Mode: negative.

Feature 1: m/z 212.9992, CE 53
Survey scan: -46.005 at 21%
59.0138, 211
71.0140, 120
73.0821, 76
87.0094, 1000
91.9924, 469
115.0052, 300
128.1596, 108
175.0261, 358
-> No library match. Formula: undetermined. Low-mass fragments fit 71.0140 C3H3O2-, 59.0138 C2H3O2-. Retention 470 s.

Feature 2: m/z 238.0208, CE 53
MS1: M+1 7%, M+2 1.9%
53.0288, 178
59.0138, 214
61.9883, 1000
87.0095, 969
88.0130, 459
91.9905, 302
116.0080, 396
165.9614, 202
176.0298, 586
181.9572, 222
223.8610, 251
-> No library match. Formula: undetermined. Mass differences fit C6H8O6 to 61.9883. Retention 470 s.

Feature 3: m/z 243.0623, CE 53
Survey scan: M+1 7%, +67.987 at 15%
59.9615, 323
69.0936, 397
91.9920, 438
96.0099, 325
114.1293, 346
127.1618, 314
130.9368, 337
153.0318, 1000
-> Ion formula probably C9H11N2O6-. Some main peaks are unassigned, so the spectrum may be mixed. Retention 473 s.

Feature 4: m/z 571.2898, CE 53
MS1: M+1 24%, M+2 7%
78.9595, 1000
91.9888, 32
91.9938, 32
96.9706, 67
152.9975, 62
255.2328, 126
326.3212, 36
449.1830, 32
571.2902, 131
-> A weak lead: LPI 16:0, C25H49O12P, [M-H]-. Retention 473 s.

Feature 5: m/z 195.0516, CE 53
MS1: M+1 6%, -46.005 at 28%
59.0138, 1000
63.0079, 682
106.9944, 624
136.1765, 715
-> Ion formula probably C6H11O7-. A better scan would help confirm this. Retention 474 s.

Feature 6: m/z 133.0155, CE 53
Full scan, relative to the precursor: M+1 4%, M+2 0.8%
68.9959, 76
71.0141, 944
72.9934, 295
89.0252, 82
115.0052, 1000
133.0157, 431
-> Ion formula probably C5HN4O-. A better scan would help confirm this. Retention 476 s.

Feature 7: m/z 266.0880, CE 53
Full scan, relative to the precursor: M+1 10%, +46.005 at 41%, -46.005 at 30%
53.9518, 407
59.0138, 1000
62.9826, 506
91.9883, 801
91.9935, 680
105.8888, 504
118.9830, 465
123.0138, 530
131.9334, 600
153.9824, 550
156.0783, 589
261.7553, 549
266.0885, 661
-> The ion is C9H16NO8-. A better scan would help confirm this. Some main peaks are unassigned, so the spectrum may be mixed. Retention 476 s.

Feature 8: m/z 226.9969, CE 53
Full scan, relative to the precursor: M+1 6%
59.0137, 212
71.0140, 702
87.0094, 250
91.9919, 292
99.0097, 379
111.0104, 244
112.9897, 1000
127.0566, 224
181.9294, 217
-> Likely magnesium adduct ion: MgC8H8O4Cl-. Retention 476 s.

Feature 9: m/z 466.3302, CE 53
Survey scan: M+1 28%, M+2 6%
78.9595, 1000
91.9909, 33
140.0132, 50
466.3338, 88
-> A weak lead: LPE O-18:0, C23H50NO6P, [M-H]-. Retention 476 s.

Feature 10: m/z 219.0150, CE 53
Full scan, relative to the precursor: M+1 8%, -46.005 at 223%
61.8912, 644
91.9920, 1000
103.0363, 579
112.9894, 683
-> The ion is C7H7O8-. A better scan would help confirm this. Some main peaks are unassigned, so the spectrum may be mixed. Retention 477 s.

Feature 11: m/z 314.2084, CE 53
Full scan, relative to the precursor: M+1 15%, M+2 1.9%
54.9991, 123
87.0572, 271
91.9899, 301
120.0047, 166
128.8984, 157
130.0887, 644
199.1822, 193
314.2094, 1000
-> Ion formula probably C15H28N3O4-. A better scan would help confirm this. Retention 479 s.
Chance of each structure for C15H29N3O4 [M-H]-: Ala-Ile-Ile, CCC(C)C(NC(=O)C(NC(=O)C(C)N)C(C)CC)C(=O)O, p=24%; Ala-Leu-Ile, CCC(C)C(NC(=O)C(CC(C)C)NC(=O)C(C)N)C(=O)O, p=7%; Ala-Leu-Leu, CC(C)CC(NC(=O)C(CC(C)C)NC(=O)C(C)N)C(=O)O, p=6%; Ala-Ile-Leu, CCC(C)C(NC(=O)C(C)N)C(=O)NC(CC(C)C)C(=O)O, p=5%; something else, p=58%

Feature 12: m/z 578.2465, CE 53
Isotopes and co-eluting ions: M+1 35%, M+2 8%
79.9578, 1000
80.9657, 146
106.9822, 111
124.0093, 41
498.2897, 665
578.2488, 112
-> Main product ions: 498.2897 C26H44NO6S-, 80.9657 HO3S-. Likely Taurochenodeoxycholic acid 3-sulfate, CC(CCC(=O)NCCS(=O)(=O)O)C1CCC2C3C(O)CC4CC(OS(=O)(=O)O)CCC4(C)C3CCC12C or a close isomer (C26H45NO9S2, [M-H]-). Retention 480 s.
Chance of each structure for C26H45NO9S2 [M-H]-: Taurochenodeoxycholic acid 3-sulfate, CC(CCC(=O)NCCS(=O)(=O)O)C1CCC2C3C(O)CC4CC(OS(=O)(=O)O)CCC4(C)C3CCC12C, p=19%; Taurochenodeoxycholic acid 7-sulfate, CC(CCC(=O)NCCS(=O)(=O)O)C1CCC2C3C(OS(=O)(=O)O)CC4CC(O)CCC4(C)C3CCC12C, p=18%; taurodeoxycholic acid 3-sulfate, CC(CCC(=O)NCCS(=O)(=O)O)C1CCC2C3CCC4CC(OS(=O)(=O)O)CCC4(C)C3CC(O)C12C, p=11%; something else, p=52%

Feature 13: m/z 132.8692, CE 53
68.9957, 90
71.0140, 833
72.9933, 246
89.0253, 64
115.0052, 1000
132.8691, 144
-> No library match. Formula: undetermined. The spectrum may be mixed. Retention 480 s.

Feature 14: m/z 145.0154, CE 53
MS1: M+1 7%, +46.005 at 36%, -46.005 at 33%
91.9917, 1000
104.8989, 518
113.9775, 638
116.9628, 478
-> Likely inorganic or metal-containing ion. Retention 480 s.

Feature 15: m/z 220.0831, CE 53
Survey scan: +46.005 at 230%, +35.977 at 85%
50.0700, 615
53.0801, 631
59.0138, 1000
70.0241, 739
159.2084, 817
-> Ion formula probably C8H14NO6-. This ion alone may not settle the call. Some main peaks are unassigned, so the spectrum may be mixed. Retention 483 s.

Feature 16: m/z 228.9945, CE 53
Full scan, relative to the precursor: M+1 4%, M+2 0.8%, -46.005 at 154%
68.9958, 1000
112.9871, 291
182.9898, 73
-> Peaks explained: 182.9898 C3HF6O2-, 68.9958 CF3-. Ion formula probably C4H3F6O4-. Retention 486 s.

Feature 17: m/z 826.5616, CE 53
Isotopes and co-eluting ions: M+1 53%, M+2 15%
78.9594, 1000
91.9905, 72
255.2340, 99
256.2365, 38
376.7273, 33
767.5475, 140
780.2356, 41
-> Ion formula probably C45H81NO10P-. A better scan would help confirm this. Retention 489 s.

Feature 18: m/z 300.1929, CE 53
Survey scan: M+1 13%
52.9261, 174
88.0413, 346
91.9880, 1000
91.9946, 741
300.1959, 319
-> The ion is C14H26N3O4-. A better scan would help confirm this. Some main peaks are unassigned, so the spectrum may be mixed. Retention 489 s.

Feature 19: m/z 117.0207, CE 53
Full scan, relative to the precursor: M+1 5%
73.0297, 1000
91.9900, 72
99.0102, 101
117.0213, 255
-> Ion formula probably C5HN4-. This ion alone may not settle the call. Retention 492 s.

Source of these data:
Organism or sample type: Mus musculus
MS platform: Thermo Q Exactive Orbitrap
Sample: dose: 3 µg per mouse; material: duodenum intestinal content; treatment: intracerebroventricular leptin; time: 4 h after injection; sample source: Intestinal content; chromatography: HILIC; Merck SeQuant ZIC-HILIC (150 x 2.1 mm, 5 µm)
Data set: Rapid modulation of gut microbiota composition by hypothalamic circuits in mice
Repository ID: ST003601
